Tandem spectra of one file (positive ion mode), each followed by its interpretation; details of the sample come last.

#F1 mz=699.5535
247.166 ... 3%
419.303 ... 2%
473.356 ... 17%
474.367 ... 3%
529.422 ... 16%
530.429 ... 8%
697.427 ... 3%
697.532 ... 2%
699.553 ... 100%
Tentative composition C42H76NaO6+. This scan alone may not settle the call. Confidence 0.76. Elutes at 8.2 min.
Assigned peaks: 247.166 C14H24NaO2+; 529.422 C32H58NaO4+; 699.553 C42H76NaO6+ precursor

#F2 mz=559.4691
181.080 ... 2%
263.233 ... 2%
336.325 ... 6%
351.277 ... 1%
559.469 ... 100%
Tentative composition C34H64NaO4+. This scan alone may not settle the call. Elutes at 8.3 min.

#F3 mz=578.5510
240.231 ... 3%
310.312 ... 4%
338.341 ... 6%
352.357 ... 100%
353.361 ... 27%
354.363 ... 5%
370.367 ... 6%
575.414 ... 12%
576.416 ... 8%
Ranked ion formulas (unconfirmed): C37H72NO3+, score 0.49. Elutes at 8.3 min.

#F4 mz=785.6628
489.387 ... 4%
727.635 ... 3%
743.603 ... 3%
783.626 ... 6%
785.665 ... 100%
Tentative composition C50H89O6+. This scan alone may not settle the call. Elutes at 8.4 min.

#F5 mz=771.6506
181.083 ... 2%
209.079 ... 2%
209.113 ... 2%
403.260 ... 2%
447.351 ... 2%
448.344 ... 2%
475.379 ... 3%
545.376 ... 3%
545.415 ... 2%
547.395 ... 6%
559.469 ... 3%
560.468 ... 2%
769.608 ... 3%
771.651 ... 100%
Tentative composition C49H87O6+. This scan alone may not settle the call. Elutes at 8.5 min.

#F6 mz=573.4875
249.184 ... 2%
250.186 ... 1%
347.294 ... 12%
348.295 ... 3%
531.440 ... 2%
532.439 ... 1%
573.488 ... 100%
Precursor loses C3H6 to 531.440. Ranked ion formulas (unconfirmed): C37H65O4+, score 0.76. If right, neutral C37H64O4, [M+H]+. Assuming C37H65O4+: assigned ions: 531.440 C34H59O4+, 347.294 C23H39O2+, 249.184 C16H25O2+. Elutes at 8.5 min.

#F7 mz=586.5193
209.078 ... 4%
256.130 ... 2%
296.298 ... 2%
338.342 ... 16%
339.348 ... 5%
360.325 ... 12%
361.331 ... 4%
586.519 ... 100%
Ranked ion formulas (unconfirmed): C38H68NO3+, score 0.59. If right, neutral C38H67NO3, [M+H]+. Assuming C38H68NO3+: assigned ions: 360.325 C24H42NO+, 338.342 C22H44NO+. Elutes at 8.5 min.

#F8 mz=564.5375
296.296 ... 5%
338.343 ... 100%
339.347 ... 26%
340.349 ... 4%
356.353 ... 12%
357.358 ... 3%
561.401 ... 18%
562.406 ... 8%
Tentative composition C36H70NO3+. This scan alone may not settle the call. Elutes at 8.6 min.

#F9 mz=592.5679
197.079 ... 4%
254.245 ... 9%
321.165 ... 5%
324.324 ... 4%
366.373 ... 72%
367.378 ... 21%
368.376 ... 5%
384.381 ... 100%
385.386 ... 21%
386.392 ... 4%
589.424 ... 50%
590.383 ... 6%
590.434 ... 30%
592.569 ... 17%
Tentatively the lipid Cer 38:2;O2 (C38H73NO3, [M+H]+). Confidence 0.51. Elutes at 8.6 min.
Assigned peaks: 324.324 C21H42NO+; 366.373 C24H48NO+; 384.381 C24H50NO2+; 592.569 C38H74NO3+ precursor

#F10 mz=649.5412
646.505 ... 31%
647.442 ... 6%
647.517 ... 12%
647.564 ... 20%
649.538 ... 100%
Likely inorganic or metal-containing ion. Confidence 0.65. Elutes at 8.6 min.

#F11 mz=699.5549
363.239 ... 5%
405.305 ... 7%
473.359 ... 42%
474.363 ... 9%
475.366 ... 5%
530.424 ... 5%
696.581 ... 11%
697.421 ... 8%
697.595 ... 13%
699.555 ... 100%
Tentative composition C44H75O6+. This scan alone may not settle the call. Elutes at 8.7 min.

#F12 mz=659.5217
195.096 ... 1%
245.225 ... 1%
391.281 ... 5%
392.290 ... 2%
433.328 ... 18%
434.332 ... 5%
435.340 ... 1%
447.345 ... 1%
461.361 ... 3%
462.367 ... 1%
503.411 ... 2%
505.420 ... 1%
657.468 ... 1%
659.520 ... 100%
Tentative composition C41H71O6+. This scan alone may not settle the call. Elutes at 8.8 min.

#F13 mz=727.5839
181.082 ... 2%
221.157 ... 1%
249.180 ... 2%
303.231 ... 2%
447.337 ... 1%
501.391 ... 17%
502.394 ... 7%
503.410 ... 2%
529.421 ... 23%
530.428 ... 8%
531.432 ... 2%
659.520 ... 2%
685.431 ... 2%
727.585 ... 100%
Likely formula C44H80O6 ([M+Na]+, ion C44H80NaO6+). Likely class: Glycerolipids. Confidence 0.95. Elutes at 8.8 min.
Assigned peaks: 181.082 C8H14NaO3+; 303.231 C20H31O2+; 503.410 C32H55O4+; 529.421 C32H58NaO4+; 659.520 C39H72NaO6+ loss of C5H8; 727.585 C44H80NaO6+ precursor

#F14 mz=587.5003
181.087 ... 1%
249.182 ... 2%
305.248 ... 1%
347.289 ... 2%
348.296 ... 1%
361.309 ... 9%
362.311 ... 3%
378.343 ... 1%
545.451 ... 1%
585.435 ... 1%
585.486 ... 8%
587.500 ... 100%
Likely formula C36H68O4 ([M+Na]+, ion C36H68NaO4+). Elutes at 8.9 min.

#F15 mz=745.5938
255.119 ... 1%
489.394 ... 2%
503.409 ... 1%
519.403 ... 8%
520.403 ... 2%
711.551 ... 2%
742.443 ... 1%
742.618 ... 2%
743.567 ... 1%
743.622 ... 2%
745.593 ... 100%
Ranked ion formulas (unconfirmed): C44H82NaO7+, score 0.09. Elutes at 8.9 min.

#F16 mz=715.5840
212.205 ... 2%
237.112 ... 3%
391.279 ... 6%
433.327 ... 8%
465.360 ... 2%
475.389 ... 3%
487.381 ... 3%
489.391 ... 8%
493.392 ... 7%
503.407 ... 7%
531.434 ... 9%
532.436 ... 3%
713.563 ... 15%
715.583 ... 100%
The ion is C43H80NaO6+. This scan alone may not settle the call. Elutes at 8.9 min.

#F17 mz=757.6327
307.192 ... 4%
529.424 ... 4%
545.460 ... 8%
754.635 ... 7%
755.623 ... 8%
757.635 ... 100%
Tentative composition C48H85O6+. This scan alone may not settle the call. Elutes at 9.1 min.

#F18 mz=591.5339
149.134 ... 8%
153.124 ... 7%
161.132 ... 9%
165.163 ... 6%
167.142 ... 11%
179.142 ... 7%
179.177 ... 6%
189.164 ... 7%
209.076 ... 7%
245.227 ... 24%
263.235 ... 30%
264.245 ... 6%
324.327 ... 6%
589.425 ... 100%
Tentative composition C38H71O4+. This scan alone may not settle the call. Elutes at 9.2 min.

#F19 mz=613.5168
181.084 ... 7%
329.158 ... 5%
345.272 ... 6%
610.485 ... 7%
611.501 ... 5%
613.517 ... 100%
Tentative composition C40H69O4+. This scan alone may not settle the call. Elutes at 9.2 min.

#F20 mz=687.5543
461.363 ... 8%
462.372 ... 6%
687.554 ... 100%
Tentative composition C41H76NaO6+. This ion alone may not settle the call. Confidence 0.72. Elutes at 9.4 min.
Assigned peaks: 461.363 C29H49O4+; 687.554 C41H76NaO6+ precursor

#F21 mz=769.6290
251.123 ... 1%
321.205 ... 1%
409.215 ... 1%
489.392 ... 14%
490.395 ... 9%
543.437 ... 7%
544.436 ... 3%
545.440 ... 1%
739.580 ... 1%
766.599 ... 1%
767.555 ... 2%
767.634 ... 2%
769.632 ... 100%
Likely formula C47H86O6 ([M+Na]+, ion C47H86NaO6+). Likely class: Glycerolipids. This scan alone may not settle the call. Confidence 0.88. Elutes at 9.5 min.
Assigned peaks: 321.205 C19H29O4+; 489.392 C31H53O4+; 543.437 C33H60NaO4+; 739.580 C45H80NaO6+ loss of C2H6; 769.632 C47H86NaO6+ precursor

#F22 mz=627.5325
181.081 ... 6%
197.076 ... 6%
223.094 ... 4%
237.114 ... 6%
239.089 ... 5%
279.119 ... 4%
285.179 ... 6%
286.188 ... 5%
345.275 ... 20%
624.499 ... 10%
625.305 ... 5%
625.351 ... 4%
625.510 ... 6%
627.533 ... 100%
Tentative composition C39H72NaO4+. This scan alone may not settle the call. Elutes at 9.6 min.

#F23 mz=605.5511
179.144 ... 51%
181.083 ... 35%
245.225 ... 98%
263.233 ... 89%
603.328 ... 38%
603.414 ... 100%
Tentative composition C39H73O4+. Elutes at 9.7 min.

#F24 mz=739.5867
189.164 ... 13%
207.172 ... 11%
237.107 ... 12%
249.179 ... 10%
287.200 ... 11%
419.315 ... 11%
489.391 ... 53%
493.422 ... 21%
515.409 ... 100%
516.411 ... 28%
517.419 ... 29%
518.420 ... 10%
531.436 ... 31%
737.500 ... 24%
Tentative composition C47H79O6+. Elutes at 9.9 min.

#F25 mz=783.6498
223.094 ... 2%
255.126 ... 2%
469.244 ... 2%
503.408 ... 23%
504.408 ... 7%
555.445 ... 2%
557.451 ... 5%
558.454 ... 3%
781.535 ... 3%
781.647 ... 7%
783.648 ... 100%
Tentative composition C48H88NaO6+. Confidence 0.66. Elutes at 10.0 min.
Assigned peaks: 223.094 C10H16NaO4+; 503.408 C32H55O4+; 557.451 C34H62NaO4+; 783.648 C48H88NaO6+ precursor

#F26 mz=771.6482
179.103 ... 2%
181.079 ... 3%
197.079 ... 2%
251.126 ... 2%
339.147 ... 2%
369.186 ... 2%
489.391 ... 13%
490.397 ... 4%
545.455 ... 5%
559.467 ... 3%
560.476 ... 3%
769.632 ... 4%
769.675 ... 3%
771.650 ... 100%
Tentative composition C49H87O6+. This scan alone may not settle the call. Elutes at 10.2 min.

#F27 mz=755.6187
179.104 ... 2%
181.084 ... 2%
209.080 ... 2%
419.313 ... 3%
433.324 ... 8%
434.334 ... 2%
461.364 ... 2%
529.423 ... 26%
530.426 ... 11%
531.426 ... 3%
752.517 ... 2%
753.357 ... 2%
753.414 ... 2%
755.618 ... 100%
Tentative composition C48H83O6+. Confidence 0.74. Elutes at 10.2 min.
Assigned peaks: 209.080 C11H13O4+; 529.423 C34H57O4+; 755.618 C48H83O6+ precursor

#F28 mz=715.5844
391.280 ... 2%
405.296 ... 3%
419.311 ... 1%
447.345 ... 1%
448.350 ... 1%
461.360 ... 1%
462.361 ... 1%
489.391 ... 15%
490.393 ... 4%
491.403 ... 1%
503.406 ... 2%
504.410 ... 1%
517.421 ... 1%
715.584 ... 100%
Tentative composition C43H80NaO6+. Elutes at 10.4 min.
Assigned peaks: 391.280 C22H40NaO4+; 405.296 C23H42NaO4+; 419.311 C24H44NaO4+; 447.345 C28H47O4+; 461.360 C27H50NaO4+; 503.406 C30H56NaO4+; 517.421 C31H58NaO4+; 715.584 C43H80NaO6+ precursor

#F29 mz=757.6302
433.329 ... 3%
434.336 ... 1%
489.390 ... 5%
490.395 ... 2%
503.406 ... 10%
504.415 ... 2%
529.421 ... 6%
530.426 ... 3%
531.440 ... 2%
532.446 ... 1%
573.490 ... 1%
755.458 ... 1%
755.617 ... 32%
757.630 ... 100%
Tentative composition C46H86NaO6+. This scan alone may not settle the call. Elutes at 10.4 min.

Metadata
MS platform: maXis
Preparation in this study: Chemically synthesized acyl ester mixtures; LC-MS/MS on Bruker maXis HD Q-ToF, Kinetex polar C18 column, water/acetonitrile with 0.1% formic acid gradient, positive mode.
This injection: material: synthetic acyl ester mixture with fatty acid C14:1; method: LC-MS/MS, maXis Q-ToF, positive mode; run type: standard
Dataset: Synthetic mixtures of acyl esters
Repository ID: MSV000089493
